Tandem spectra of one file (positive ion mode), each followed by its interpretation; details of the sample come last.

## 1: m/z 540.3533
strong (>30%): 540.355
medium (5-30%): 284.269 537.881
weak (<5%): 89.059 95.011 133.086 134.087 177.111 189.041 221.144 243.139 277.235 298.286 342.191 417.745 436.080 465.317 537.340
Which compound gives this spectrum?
Precursor loses C2H5NO2 to 465.317. Small ions: 89.059 C4H9O2+. Possible markers: 89.059 (polyethylene glycol unit). Eluted at 7.7 min.

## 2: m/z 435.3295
strong (>30%): 227.199 [C14H27O2+] 239.148 [C10H23O6+ (C13H24O lost)]
medium (5-30%): 126.105 219.207 224.101 228.157 228.198 253.082 281.186 288.155 305.857 325.201 373.190 376.880 433.311
weak (<5%): 253.166 [C11H25O6+ (C12H22O lost)] 338.373 366.292
What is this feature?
Ion formula probably C23H47O7+. Another ion of the same compound would help confirm this. Estimated probability 0.81. Eluted at 6.9 min.

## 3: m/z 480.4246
strong (>30%): 239.147 [C10H23O6+] 463.397 [C26H55O6+ (NH3 lost)]
medium (5-30%): 89.060 133.087 164.929 170.051 177.099 191.183 210.088 291.296 298.842 311.295 420.363 445.369 460.937 461.328 464.398 465.413
Best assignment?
Likely formula C26H54O6 ([M+NH4]+, ion C26H58NO6+). A better scan would help confirm this. Estimated probability 0.86. Eluted at 8.0 min.
Candidates for C26H54O6 [M+NH4]+, with the chance of each: 2-[2-[2-[2-(2-hexadecoxyethoxy)ethoxy]ethoxy]ethoxy]ethanol, CCCCCCCCCCCCCCCCOCCOCCOCCOCCOCCO (0.37); other (0.63)

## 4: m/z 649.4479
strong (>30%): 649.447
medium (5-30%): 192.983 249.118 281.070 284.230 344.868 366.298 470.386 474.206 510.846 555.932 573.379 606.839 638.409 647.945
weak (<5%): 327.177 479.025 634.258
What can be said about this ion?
Ion formula probably C32H66NaO11+. Another ion of the same compound would help confirm this. Eluted at 6.6 min.

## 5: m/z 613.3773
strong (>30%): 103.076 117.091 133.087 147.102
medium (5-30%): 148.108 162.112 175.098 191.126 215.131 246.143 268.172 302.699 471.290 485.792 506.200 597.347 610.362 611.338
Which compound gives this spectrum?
Unassigned. Eluted at 4.6 min.

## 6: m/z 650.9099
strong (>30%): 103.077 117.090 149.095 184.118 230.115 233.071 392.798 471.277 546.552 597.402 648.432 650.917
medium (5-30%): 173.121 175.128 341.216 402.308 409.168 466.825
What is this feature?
Small ions: 103.077 C5H11O2+. Eluted at 4.8 min.

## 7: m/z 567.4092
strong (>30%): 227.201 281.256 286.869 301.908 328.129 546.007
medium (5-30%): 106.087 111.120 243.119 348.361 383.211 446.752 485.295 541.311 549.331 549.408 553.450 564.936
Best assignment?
Ion formula probably C29H59O10+. A better scan would help confirm this. Much of the strong signal is not assigned to this ion. Eluted at 6.8 min.

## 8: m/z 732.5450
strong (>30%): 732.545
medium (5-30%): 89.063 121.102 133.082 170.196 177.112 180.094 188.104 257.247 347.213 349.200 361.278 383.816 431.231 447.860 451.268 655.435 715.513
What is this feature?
Ion formula probably C36H78NO13+. Eluted at 6.6 min.

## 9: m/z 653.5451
strong (>30%): 338.265 339.267
medium (5-30%): 177.113 199.130 [C9H20NaO3+] 219.126 278.095 309.282 [C20H37O2+] 316.856 337.109 338.215 338.329 355.245 367.219 620.628 632.764 650.049 651.408 651.911
Annotation?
Tentatively N,N-bis(2-hydroxyethyl)tetradecanamide, CCCCCCCCCCCCCC(=O)N(CCO)CCO or a related isomer (C18H37NO3, [2M+Na]+). Another ion of the same compound would help confirm this. Estimated probability 0.68. Eluted at 6.0 min.

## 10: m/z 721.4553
strong (>30%): 117.091 [C6H13O2+] 133.086 147.102 [C7H15O3+] 224.137
medium (5-30%): 134.106 135.099 263.150 271.145 346.235 368.855 470.792 518.003 524.553 537.277 592.141 652.687 679.705 712.470
Identity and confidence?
Ion formula probably C34H70N2NaO8S2+. Another ion of the same compound would help confirm this. Estimated probability 0.65. Eluted at 5.6 min.

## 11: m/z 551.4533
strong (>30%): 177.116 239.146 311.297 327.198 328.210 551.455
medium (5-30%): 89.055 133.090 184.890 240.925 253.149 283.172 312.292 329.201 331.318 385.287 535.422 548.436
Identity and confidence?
Ion formula probably C30H63O8+. Another ion of the same compound would help confirm this. Much of the strong signal is not assigned to this ion. Eluted at 7.9 min.

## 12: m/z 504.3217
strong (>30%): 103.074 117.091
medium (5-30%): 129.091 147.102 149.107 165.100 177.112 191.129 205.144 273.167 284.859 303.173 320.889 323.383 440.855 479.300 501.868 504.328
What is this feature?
Formula candidates: C29H47NO4P+, score 0.58. Top candidate: [M+H]+ of C29H46NO4P. If C29H47NO4P+: peaks explained: 303.173 C15H28O4P+, 273.167 C21H21+. Eluted at 4.9 min.

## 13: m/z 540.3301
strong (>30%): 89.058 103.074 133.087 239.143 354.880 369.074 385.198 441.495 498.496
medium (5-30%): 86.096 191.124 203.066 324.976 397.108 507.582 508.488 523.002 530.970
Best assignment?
Small ions: 86.096 C5H12N+. Possible markers: 86.096 (leucine or isoleucine immonium). Eluted at 4.4 min.

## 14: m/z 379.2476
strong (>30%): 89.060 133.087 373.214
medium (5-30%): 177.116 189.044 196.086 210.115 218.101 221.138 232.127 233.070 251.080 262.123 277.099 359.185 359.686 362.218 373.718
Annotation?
Precursor loses NH3 to 362.218. Small ions: 89.060 C4H9O2+. Possible markers: 89.060 (polyethylene glycol unit). Eluted at 3.2 min.

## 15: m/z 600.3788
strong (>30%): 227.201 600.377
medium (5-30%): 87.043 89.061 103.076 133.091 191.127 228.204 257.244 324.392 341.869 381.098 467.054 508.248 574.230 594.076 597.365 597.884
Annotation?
Small ions: 89.061 C4H9O2+, 87.043 C4H7O2+. Eluted at 6.5 min.

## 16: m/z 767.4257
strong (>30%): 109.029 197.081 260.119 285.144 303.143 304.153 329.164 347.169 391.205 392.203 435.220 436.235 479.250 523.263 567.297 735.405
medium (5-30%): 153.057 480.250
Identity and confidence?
Precursor loses CH4O to 735.405. Eluted at 2.9 min.

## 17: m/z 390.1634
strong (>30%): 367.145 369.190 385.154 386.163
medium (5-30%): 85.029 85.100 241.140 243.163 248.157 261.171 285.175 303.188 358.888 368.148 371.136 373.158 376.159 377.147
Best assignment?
Small ions: 85.100 C6H13+, 85.029 C4H5O2+. Eluted at 5.8 min.

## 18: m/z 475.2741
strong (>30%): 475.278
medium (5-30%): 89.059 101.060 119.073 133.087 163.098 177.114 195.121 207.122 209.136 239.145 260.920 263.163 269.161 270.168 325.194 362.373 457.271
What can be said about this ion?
Small ions: 89.059 C4H9O2+. Possible markers: 89.059 (polyethylene glycol unit). Eluted at 2.4 min.

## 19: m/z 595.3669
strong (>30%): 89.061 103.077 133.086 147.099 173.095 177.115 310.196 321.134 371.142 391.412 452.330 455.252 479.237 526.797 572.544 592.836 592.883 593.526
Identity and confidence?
Small ions: 103.077 C5H11O2+, 89.061 C4H9O2+. Possible markers: 89.061 (polyethylene glycol unit). Eluted at 4.4 min.

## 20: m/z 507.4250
strong (>30%): 283.176 [C12H27O7+] 507.419
medium (5-30%): 133.087 177.112 178.116 181.085 [C10H13O3+] 188.982 195.122 [C8H19O5+] 221.003 227.129 [C12H19O4+] 240.154 284.175 285.174 299.038 327.256 340.802 342.232 373.199
Identity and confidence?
Ion formula probably C28H59O7+. Estimated probability 0.58. Eluted at 7.9 min.
Candidates for C28H58O7 [M+H]+, with the chance of each: CCCCCCCCCCCCCCCCOCCOCCOCCOCCOCCOCCO (0.38); other (0.62)

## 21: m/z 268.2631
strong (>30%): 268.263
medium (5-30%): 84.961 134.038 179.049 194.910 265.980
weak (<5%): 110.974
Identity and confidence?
Ion formula probably C17H34NO+. Another ion of the same compound would help confirm this. Eluted at 5.3 min.

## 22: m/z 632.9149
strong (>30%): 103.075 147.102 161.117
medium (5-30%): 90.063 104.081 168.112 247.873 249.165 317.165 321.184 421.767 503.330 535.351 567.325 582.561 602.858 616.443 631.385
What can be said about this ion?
Not annotated. Eluted at 4.6 min.

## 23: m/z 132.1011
strong (>30%): 86.097 [C5H12N+ (CH2O2 lost)] 132.101 [C6H14NO2+ precursor]
medium (5-30%): 86.114
What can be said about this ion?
Likely formula C6H13NO2 ([M+H]+, ion C6H14NO2+). A better scan would help confirm this. Estimated probability 0.82. Eluted at 5.9 min.
Candidates for C6H13NO2 [M+H]+, with the chance of each: Isoleucine, CCC(C)C(N)C(=O)O (0.21); Leucine, CC(C)CC(N)C(=O)O (0.03); other (0.76)

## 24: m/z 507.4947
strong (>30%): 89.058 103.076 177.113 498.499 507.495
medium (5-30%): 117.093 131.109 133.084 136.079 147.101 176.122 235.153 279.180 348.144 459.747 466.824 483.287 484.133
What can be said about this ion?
Small ions: 131.109 C7H15O2+, 117.093 C6H13O2+, 89.058 C4H9O2+. Possible markers: 89.058 (polyethylene glycol unit). Eluted at 5.0 min.

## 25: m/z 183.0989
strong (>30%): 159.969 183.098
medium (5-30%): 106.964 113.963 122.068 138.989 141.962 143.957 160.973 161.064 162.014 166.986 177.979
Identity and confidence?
Likely inorganic or metal-containing ion. A better scan would help confirm this. Estimated probability 0.77. Eluted at 1.5 min.

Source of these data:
Sample origin: Homo sapiens
MS platform: maXis
Study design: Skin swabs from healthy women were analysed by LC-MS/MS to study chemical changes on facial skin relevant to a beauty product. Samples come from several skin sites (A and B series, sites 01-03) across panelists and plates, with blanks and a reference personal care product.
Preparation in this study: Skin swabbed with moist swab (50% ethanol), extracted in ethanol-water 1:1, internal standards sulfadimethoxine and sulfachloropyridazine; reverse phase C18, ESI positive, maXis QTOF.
Sample metadata: extract: ethanol-water 1:1; material: facial skin swab; method: C18 reverse phase, ESI positive, maXis; clinical group: healthy
Data set: Shiseido skin samples
